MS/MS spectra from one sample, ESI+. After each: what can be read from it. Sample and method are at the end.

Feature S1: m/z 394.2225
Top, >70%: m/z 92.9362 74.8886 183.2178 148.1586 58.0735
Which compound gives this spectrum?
Tentative composition C21H32NO6+. This scan alone may not settle the call. Much of the strong signal is not assigned to this ion. tR 1.3 min. CE 23.

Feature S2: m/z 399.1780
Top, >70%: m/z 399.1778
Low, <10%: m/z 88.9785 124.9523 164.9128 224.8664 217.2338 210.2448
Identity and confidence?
Tentative composition C21H28NaO6+. This ion alone may not settle the call. tR 1.3 min. CE 23.

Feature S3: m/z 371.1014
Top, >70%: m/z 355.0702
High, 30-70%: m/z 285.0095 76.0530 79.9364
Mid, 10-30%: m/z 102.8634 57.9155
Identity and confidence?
Likely siloxane background ion. This scan alone may not settle the call. Estimated probability 0.93. tR 1.3 min. CE 23.

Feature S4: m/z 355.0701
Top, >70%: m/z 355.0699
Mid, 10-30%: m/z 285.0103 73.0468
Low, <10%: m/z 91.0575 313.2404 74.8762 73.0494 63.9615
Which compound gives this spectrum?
Likely siloxane background ion. Estimated probability 0.95. tR 1.3 min. CE 23.

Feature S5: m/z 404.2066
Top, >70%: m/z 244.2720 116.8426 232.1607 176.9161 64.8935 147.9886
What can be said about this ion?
Tentative composition C22H30NO6+. This scan alone may not settle the call. Much of the strong signal is not assigned to this ion. tR 1.3 min. CE 23.

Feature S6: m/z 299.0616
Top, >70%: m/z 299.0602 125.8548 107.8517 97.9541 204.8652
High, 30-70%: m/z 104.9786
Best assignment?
Likely inorganic or metal-containing ion. Estimated probability 0.65. tR 1.3 min. CE 23.

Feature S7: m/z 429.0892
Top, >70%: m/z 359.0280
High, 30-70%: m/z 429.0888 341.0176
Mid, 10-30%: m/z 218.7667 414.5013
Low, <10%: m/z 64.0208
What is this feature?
Likely siloxane background ion. This scan alone may not settle the call. Estimated probability 0.93. tR 1.4 min. CE 23.

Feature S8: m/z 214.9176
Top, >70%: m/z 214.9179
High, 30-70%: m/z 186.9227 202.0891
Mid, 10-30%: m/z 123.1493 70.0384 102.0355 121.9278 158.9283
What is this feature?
Tentative composition C5HClNaO4S+. This scan alone may not settle the call. tR 1.4 min. CE 23.

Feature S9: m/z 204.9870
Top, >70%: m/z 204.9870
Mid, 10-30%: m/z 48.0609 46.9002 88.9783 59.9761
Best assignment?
Likely inorganic or metal-containing ion. Estimated probability 0.65. tR 1.4 min. CE 23.

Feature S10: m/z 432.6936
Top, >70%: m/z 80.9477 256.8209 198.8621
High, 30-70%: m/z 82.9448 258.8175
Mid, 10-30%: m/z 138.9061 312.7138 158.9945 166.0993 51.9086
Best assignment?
Likely inorganic or metal-containing ion. Estimated probability 0.80. tR 1.4 min. CE 23.

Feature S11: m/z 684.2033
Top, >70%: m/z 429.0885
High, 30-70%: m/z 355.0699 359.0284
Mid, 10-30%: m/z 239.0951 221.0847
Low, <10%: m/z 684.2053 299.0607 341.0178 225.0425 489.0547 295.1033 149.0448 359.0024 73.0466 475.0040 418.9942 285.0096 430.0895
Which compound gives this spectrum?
Likely siloxane background ion. Estimated probability 0.95. tR 1.4 min. CE 23.

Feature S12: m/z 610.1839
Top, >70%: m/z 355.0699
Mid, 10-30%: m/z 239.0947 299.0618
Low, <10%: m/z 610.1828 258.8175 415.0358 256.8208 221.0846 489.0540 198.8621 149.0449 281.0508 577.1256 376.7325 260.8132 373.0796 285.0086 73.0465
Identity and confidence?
Likely siloxane background ion. Estimated probability 0.95. tR 1.4 min. CE 23.

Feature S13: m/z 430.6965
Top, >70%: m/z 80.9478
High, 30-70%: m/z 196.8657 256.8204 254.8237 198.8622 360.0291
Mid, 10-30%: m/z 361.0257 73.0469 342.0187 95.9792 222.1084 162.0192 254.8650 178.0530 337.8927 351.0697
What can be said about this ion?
Likely inorganic or metal-containing ion. Estimated probability 0.80. tR 1.5 min. CE 23.

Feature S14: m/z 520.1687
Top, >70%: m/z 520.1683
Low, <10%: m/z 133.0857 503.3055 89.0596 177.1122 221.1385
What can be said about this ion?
Unassigned. tR 1.5 min. CE 23.

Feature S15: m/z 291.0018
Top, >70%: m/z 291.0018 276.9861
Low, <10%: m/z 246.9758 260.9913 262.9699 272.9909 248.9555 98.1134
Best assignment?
Likely inorganic or metal-containing ion. Estimated probability 0.80. tR 1.5 min. CE 23.

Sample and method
Sample origin: Homo sapiens
Mass spectrometer: Thermo Orbitrap Exploris 240
Material: cultured fibroblast cells
Strain: HFF-hTERT fibroblasts
Treatment: mock infection
Time: 48 hours post infection
Sample: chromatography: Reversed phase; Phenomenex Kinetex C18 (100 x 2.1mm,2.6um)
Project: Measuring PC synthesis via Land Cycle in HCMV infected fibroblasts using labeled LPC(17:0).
